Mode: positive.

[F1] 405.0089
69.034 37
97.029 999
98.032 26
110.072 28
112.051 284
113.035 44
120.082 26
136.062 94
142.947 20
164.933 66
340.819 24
Assigned ions: 113.035 C4H5N2O2+, 97.029 C5H5O2+. [M+H]+ of C9H14N2O12P2; a weak lead is Uridine 5'-diphosphate, O=c1ccn(C2OC(COP(=O)(O)OP(=O)(O)O)C(O)C2O)c(=O)[nH]1 or something close to it. Class: Pyrimidine nucleotides.
Ranked candidates for C9H14N2O12P2 [M+H]+: Uridine 5'-diphosphate, O=c1ccn(C2OC(COP(=O)(O)OP(=O)(O)O)C(O)C2O)c(=O)[nH]1 0.47 | O=c1cc(P(=O)(O)O)n(C2OC(COP(=O)(O)O)C(O)C2O)c(=O)[nH]1 0.03 | none of these 0.50

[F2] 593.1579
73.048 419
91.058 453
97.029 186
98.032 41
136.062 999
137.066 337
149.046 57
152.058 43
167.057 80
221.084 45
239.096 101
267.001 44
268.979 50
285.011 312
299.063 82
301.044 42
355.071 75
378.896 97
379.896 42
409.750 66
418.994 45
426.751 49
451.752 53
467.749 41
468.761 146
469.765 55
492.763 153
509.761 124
Fragments with one fitting formula: 167.057 C6H7N4O2+, 136.062 C5H6N5+. Commonly read as 136.062 (protonated adenine), though other structures fit. No formula scored well. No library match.

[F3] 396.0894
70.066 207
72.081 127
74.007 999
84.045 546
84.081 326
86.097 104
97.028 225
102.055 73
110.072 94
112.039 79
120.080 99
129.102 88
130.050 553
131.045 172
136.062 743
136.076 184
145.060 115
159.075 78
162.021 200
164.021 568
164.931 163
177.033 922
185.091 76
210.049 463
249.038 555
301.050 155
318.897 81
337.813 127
Fragments with one fitting formula: 136.076 C8H10NO+, 136.062 C5H6N5+, 130.050 C5H8NO3+, 86.097 C5H12N+, 84.081 C5H10N+, 84.045 C4H6NO+, 72.081 C4H10N+, 70.066 C4H8N+. Commonly read as 136.076 (tyrosine immonium), 136.062 (protonated adenine), 84.081 (lysine or pipecolate immonium), though other structures fit. No formula scored well. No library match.

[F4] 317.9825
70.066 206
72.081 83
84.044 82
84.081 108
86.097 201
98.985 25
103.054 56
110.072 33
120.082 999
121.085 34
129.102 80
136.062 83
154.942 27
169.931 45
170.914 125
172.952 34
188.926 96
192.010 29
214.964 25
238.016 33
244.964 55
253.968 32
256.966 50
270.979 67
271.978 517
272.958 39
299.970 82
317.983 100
Precursor loses CH2O2 to 271.978. Fragments with one fitting formula: 86.097 C5H12N+, 84.081 C5H10N+, 84.044 C4H6NO+, 72.081 C4H10N+, 70.066 C4H8N+. Commonly read as 86.097 (leucine or isoleucine immonium), 70.066 (proline immonium), though other structures fit. No formula scored well. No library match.

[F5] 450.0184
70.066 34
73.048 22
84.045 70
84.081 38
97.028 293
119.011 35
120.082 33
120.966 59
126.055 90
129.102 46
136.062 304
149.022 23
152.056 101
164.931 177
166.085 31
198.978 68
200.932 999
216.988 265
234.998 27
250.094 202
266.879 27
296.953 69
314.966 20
Fragments: 216.988 C5H7NaO6P+, 136.062 C5H6N5+, 126.055 C6H8NO2+, 97.028 C5H5O2+. The ion is C10H15N5NaO10P2+.

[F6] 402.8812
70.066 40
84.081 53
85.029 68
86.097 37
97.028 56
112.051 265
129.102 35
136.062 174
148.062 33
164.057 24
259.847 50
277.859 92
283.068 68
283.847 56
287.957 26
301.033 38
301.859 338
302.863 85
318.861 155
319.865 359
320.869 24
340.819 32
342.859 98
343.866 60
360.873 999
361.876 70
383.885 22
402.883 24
Precursor loses C2H2O to 360.873. Fragments with one fitting formula: 136.062 C5H6N5+, 112.051 C4H6N3O+, 85.029 C4H5O2+, 84.081 C5H10N+. Commonly read as 136.062 (protonated adenine), though other structures fit. No formula scored well. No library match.

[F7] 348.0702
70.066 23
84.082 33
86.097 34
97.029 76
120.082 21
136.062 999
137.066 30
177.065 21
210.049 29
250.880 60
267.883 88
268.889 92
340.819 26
Fragment formulas: 136.062 C5H6N5+, 97.029 C5H5O2+. Likely adenosine 5'-monophosphate, Nc1ncnc2c1ncn2C1OC(COP(=O)(O)O)C(O)C1O (C10H14N5O7P, [M+H]+). Class: Purine nucleotides.
Ranked candidates for C10H14N5O7P [M+H]+: adenosine 5'-monophosphate, Nc1ncnc2c1ncn2C1OC(COP(=O)(O)O)C(O)C1O 0.74 | 2'-Adenylic acid, Nc1ncnc2c1ncn2C1OC(CO)C(O)C1OP(=O)(O)O 0.03 | none of these 0.23

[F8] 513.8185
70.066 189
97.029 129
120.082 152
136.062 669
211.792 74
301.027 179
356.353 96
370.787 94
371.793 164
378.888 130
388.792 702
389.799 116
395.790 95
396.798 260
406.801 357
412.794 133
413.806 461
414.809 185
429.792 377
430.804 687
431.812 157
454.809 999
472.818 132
Likely inorganic or metal-containing ion.

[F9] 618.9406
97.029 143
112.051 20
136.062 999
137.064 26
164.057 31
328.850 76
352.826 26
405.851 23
Fragments with one fitting formula: 136.062 C5H6N5+, 97.029 C5H5O2+. Commonly read as 136.062 (protonated adenine), though other structures fit. No formula scored well. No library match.

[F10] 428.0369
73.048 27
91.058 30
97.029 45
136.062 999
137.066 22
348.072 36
Peaks explained: 136.062 C5H6N5+, 97.029 C5H5O2+. [M+H]+ of C10H15N5O10P2; best candidate, uncertain: Adenosine 5'-diphosphate, Nc1ncnc2c1ncn2C1OC(COP(=O)(O)OP(=O)(O)O)C(O)C1O. Class: Purine nucleotides.
Ranked candidates for C10H15N5O10P2 [M+H]+: Adenosine 5'-diphosphate, Nc1ncnc2c1ncn2C1OC(COP(=O)(O)OP(=O)(O)O)C(O)C1O 0.69 | Adenosine 3',5'-diphosphate, Nc1ncnc2c1ncn2C1OC(COP(=O)(O)O)C(OP(=O)(O)O)C1O 0.05 | none of these 0.26

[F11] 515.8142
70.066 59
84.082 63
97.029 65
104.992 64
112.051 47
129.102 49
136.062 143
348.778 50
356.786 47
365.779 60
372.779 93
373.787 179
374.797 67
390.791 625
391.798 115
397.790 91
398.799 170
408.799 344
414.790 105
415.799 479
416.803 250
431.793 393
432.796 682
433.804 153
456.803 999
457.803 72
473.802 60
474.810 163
Likely inorganic or metal-containing ion.

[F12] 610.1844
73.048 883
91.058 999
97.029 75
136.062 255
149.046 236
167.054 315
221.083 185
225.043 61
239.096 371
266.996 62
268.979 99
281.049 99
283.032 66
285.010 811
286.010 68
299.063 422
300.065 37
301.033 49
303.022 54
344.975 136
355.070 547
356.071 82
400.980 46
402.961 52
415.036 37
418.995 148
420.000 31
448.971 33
Likely siloxane background ion.

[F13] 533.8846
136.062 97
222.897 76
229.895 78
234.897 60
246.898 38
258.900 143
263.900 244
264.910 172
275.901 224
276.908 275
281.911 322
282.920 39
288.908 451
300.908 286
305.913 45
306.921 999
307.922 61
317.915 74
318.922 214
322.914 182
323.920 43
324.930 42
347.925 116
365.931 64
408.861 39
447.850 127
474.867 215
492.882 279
Likely inorganic or metal-containing ion.

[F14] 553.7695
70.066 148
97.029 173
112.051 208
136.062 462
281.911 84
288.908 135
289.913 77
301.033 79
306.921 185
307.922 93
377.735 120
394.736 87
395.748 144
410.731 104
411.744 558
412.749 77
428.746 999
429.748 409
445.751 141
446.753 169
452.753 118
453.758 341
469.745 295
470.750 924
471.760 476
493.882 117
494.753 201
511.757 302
Likely inorganic or metal-containing ion.

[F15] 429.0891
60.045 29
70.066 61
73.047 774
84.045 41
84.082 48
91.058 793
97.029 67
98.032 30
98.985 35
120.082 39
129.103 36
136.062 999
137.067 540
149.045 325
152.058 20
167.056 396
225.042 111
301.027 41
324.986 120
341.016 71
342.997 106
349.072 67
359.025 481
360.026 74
Fragments with one fitting formula: 149.045 C5H9O5+, 97.029 C5H5O2+, 70.066 C4H8N+. No formula scored well. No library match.

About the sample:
Organism listed for the study: Rattus norvegicus
Instrument: Thermo Q Exactive HF-X Orbitrap
Method: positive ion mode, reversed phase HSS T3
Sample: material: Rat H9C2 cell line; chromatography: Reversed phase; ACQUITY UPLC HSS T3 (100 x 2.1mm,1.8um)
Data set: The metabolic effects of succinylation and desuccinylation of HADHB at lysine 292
